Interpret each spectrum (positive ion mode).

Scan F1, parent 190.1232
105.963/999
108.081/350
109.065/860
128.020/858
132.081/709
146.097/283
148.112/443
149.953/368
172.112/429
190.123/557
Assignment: Precursor loses H2O to 172.112, C2H2O to 148.112. C12H16NO+; most likely C12H15NO as [M+H]+. No structure assigned. Estimated probability 0.80. tR 4.2 min.
Candidates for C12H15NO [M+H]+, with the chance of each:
4-(4-methylanilino)pent-3-en-2-one, CC(=O)C=C(C)Nc1ccc(C)cc1 0.07
4-(3-methylanilino)pent-3-en-2-one, CC(=O)C=C(C)Nc1cccc(C)c1 0.03
something else 0.90

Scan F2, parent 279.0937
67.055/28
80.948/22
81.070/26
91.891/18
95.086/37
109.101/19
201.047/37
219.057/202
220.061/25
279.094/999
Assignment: Precursor loses C6H6 to 201.047. Ion formula probably C18H16OP+. tR 4.2 min.

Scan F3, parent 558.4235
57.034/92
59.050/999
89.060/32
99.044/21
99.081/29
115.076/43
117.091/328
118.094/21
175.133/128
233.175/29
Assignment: Assigned ions: 117.091 C6H13O2+, 59.050 C3H7O+. Likely PPG (9), CC(O)COC(C)COC(C)COC(C)COC(C)COC(C)COC(C)COC(C)COC(C)CO (C27H56O10, [M+NH4]+). Class: Organooxygen compounds. Estimated probability 0.89. tR 4.2 min.
Candidates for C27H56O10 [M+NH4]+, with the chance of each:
PPG (9), CC(O)COC(C)COC(C)COC(C)COC(C)COC(C)COC(C)COC(C)COC(C)CO 0.89
something else 0.11

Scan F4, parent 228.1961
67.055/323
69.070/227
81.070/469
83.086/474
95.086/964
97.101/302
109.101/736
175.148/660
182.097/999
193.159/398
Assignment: Precursor loses H2O + NH3 to 193.159. Ion formula C13H26NO2+; adduct and structure open. Class: Fatty Acyls. Estimated probability 1.00. tR 4.2 min.

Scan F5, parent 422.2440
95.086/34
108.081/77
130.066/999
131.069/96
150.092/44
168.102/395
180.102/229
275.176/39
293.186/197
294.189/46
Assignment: Fragments: 293.186 C16H25N2O3+, 180.102 C10H14NO2+, 168.102 C9H14NO2+, 150.092 C9H12NO+, 130.066 C9H8N+, 108.081 C7H10N+. C25H32N3O3+; most likely C25H31N3O3 as [M+H]+. No structure assigned. Estimated probability 0.88. tR 4.3 min.

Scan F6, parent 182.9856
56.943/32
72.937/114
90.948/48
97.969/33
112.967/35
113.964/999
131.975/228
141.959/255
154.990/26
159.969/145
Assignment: Reads as inorganic or metal-containing ion. Estimated probability 0.80. tR 4.3 min.

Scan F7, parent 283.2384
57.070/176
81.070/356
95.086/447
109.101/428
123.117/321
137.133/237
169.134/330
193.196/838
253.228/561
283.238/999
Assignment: Precursor loses CH2O to 253.228. Fragment formulas: 253.228 C15H29N2O+, 193.196 C14H25+, 109.101 C8H13+, 95.086 C7H11+. C16H31N2O2+; most likely C16H30N2O2 as [M+H]+. No structure assigned. Estimated probability 0.83. tR 4.3 min.

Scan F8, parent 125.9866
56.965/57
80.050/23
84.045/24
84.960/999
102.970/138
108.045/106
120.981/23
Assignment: Likely calcium adduct ion: CaC3H4NO2+. Estimated probability 0.65. tR 4.3 min.

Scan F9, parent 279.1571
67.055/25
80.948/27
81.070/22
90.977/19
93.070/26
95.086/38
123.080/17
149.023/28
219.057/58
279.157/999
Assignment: Ion formula C14H24NaO4+; adduct and structure open. Another ion of the same compound would help confirm this. Estimated probability 0.92. tR 4.3 min.

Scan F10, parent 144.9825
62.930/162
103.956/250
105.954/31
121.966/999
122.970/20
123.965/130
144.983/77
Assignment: Reads as inorganic or metal-containing ion. Estimated probability 0.80. tR 4.3 min.

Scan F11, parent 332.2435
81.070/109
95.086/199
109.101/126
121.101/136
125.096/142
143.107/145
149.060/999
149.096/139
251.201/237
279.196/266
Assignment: Tentatively 5-oxoheptadecanedioic acid, O=C(O)CCCCCCCCCCCC(=O)CCCC(=O)O or a related isomer (C17H30O5, [M+NH4]+). Class: Fatty Acyls. Estimated probability 0.51. tR 4.3 min.
Candidates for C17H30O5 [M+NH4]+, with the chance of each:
9-oxoheptadecanedioic acid, O=C(O)CCCCCCCC(=O)CCCCCCCC(=O)O 0.30
5-oxoheptadecanedioic acid, O=C(O)CCCCCCCCCCCC(=O)CCCC(=O)O 0.04
6-oxoheptadecanedioic acid, O=C(O)CCCCCCCCCCC(=O)CCCCC(=O)O 0.03
something else 0.63

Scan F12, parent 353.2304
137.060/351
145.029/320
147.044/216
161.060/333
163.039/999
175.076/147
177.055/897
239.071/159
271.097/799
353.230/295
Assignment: Ion formula probably C18H34NaO5+. This scan alone may not settle the call. tR 4.3 min.

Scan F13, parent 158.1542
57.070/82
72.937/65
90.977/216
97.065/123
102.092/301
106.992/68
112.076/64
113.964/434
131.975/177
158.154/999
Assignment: Precursor loses C4H8 to 102.092. Ion formula C9H20NO+; adduct and structure open. This scan alone may not settle the call. tR 4.3 min.

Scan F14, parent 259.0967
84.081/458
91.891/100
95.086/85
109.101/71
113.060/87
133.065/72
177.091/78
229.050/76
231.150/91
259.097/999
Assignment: Fragments with one fitting formula: 113.060 C6H9O2+, 95.086 C7H11+, 84.081 C5H10N+. tR 4.3 min.

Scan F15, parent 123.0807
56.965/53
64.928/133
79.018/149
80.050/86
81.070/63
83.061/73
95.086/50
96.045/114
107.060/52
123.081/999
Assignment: Precursor loses CO to 95.086, C2H2O to 81.070. C8H11O+; most likely C8H10O as [M+H]+. No structure assigned. tR 4.4 min.

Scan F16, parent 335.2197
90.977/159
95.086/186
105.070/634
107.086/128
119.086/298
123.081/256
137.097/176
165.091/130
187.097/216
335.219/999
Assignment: Ion formula probably C18H32NaO4+. This scan alone may not settle the call. Estimated probability 0.77. tR 4.4 min.

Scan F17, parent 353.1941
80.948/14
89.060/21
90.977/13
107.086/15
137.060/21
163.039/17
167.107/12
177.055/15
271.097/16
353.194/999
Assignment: Ion formula probably C17H30NaO6+. Another ion of the same compound would help confirm this. Estimated probability 0.73. tR 4.4 min.

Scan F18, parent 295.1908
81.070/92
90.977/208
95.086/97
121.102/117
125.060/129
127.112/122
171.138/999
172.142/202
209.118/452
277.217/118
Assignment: Peaks explained: 209.118 C12H17O3+, 171.138 C10H19O2+. C17H27O4+; most likely C17H26O4 as [M+H]+. No structure assigned. Estimated probability 0.79. tR 4.4 min.

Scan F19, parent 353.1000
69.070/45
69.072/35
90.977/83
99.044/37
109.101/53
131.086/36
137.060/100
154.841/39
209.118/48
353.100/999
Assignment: Ion formula probably C18H18NaO6+. Estimated probability 0.66. tR 4.4 min.
Candidates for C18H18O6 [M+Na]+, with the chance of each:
COc1cc(O)c2c(c1)OCC(Cc1ccc(OC)c(O)c1)C2=O 0.05
COc1cc(CC2COc3cc(O)c(C)c(O)c3C2=O)ccc1O 0.04
COc1cc(O)c2c(c1)OCC(Cc1ccc(O)c(OC)c1)C2=O 0.03
COc1ccc(CC2COc3cc(O)cc(OC)c3C2=O)cc1O 0.03
something else 0.85

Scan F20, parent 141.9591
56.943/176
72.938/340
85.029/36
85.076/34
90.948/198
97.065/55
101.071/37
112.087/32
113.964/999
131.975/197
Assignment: Reads as inorganic or metal-containing ion. Estimated probability 0.80. tR 4.4 min.

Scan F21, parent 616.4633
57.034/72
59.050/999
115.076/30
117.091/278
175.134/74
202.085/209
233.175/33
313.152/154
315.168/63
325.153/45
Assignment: [M+NH4]+ of C30H62O11; best candidate, uncertain: PPG (10), CC(O)COC(C)COC(C)COC(C)COC(C)COC(C)COC(C)COC(C)COC(C)COC(C)CO. Class: Organooxygen compounds. Estimated probability 0.65. tR 4.5 min.
Candidates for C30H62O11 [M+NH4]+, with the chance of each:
PPG (10), CC(O)COC(C)COC(C)COC(C)COC(C)COC(C)COC(C)COC(C)COC(C)COC(C)CO 0.65
CC(O)COC(C)COC(C)COC(C)COC(C)COCC(C)OCC(C)OCC(C)OCC(C)OCC(C)O 0.09
something else 0.26

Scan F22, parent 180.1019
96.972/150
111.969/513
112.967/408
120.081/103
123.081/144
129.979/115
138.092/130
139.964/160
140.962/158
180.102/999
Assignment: Precursor loses C2H2O to 138.092, C2H4O2 to 120.081. C10H14NO2+; most likely C10H13NO2 as [M+H]+. No structure assigned. Much of the strong signal is not assigned to this ion. tR 4.5 min.

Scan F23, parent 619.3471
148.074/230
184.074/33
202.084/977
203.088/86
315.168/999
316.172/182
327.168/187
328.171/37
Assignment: Likely Stercobilinogen, CCC1C(=O)NC(Cc2[nH]c(Cc3[nH]c(CC4NC(=O)C(C)C4CC)c(C)c3CCC(=O)O)c(CCC(=O)O)c2C)C1C (C33H48N4O6, [M+Na]+). Estimated probability 0.77. tR 4.5 min.
Candidates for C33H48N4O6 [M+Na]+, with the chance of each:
Stercobilinogen, CCC1C(=O)NC(Cc2[nH]c(Cc3[nH]c(CC4NC(=O)C(C)C4CC)c(C)c3CCC(=O)O)c(CCC(=O)O)c2C)C1C 0.77
something else 0.23

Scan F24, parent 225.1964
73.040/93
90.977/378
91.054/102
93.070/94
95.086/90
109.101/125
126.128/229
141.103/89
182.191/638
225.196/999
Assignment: Precursor loses HNCO to 182.191. Ion formula probably C13H25N2O+. The call may need more than this one scan. Estimated probability 0.79. tR 4.5 min.

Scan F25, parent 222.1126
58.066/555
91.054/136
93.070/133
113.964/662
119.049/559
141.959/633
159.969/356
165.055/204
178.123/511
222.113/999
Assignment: Precursor loses CO2 to 178.123, C5H7NO3 to 93.070. Ion formula probably C12H16NO3+. Estimated probability 0.85. tR 4.5 min.

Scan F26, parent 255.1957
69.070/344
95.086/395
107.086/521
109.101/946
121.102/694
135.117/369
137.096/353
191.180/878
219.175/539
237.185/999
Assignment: Precursor loses H2O to 237.185, 2 H2O to 219.175, CH2O2 + H2O to 191.180. C15H27O3+; most likely C15H26O3 as [M+H]+. No structure assigned. Estimated probability 0.87. tR 4.6 min.

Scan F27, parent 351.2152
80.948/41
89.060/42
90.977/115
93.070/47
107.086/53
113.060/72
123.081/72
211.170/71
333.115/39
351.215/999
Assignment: Ion formula probably C18H32NaO5+. Another ion of the same compound would help confirm this. tR 4.6 min.

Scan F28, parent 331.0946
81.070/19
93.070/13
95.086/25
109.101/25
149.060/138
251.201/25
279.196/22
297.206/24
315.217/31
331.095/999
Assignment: Likely Bisdemethoxycurcumin, O=C(C=Cc1ccc(O)cc1)CC(=O)C=Cc1ccc(O)cc1 (C19H16O4, [M+Na]+). Class: Diarylheptanoids. Another ion of the same compound would help confirm this. Estimated probability 0.86. tR 4.6 min.

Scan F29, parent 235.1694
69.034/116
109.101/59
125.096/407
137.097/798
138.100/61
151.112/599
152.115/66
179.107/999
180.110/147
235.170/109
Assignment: Precursor loses C4H8 to 179.107. Fragment formulas: 179.107 C11H15O2+, 151.112 C10H15O+, 137.097 C9H13O+. C15H23O2+; most likely C15H22O2 as [M+H]+. No structure assigned. Estimated probability 0.72. tR 4.6 min.
Candidates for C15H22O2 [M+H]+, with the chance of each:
CC(C)=CC(=O)CC(C)C1CCC(C)=CC1=O 0.25
3,7,11-trimethyl-9-oxododeca-2,7,10-trienal, CC(C)=CC(=O)C=C(C)CCCC(C)=CC=O 0.04
CC(C)=CC(=O)CC1(C)C2CCC1(C)C(=O)C2 0.03
something else 0.68

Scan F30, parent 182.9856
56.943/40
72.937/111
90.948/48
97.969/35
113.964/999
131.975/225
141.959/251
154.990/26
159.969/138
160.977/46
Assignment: Reads as inorganic or metal-containing ion. Estimated probability 0.80. tR 4.6 min.

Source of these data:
Organism or sample type: Homo sapiens
Acquired on: Q Exactive
Study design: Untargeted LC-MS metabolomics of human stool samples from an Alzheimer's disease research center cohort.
Material: stool
Study: U19 Stanford ADRC Samples
Tags: metabolomics, stool samples
Repository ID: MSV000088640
